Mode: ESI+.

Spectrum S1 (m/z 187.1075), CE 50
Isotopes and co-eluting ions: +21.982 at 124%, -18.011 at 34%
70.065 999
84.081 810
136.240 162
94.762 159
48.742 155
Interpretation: Ion C8H15N2O3+, likely [M+H]+ of C8H14N2O3; structure open. Likely class: Carboxylic acids and derivatives. Confidence 0.83. RT 16.5 min.
Peaks: 84.081: C5H10N+ (loss of C3H5NO3); 70.065: C4H8N+ (loss of C4H7NO3)

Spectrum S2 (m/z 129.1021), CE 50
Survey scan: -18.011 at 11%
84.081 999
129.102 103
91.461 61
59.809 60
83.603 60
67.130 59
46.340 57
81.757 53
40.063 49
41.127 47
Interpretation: Ion C6H13N2O+, likely [M+H]+ of C6H12N2O; structure open. This scan alone may not settle the call. Confidence 0.77. RT 16.5 min.
Structure candidates for C6H12N2O [M+H]+, most likely first: NC1CCCCNC1=O, p=0.23; other, p=0.77
Peaks: 129.102: precursor; 84.081: C5H10N+ (loss of CH3NO)

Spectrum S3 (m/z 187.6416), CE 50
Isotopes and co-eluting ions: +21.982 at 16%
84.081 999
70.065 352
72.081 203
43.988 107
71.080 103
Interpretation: No confident formula. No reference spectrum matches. RT 16.5 min.

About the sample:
Species: Escherichia coli
Instrument: Thermo Orbitrap Exploris 240
Sample: dose: 4x MIC; material: culture supernatant; time: 2 h; strain: clinical isolate; sample source: E coli bacteria medium supernatant; timepoint: 2h
Data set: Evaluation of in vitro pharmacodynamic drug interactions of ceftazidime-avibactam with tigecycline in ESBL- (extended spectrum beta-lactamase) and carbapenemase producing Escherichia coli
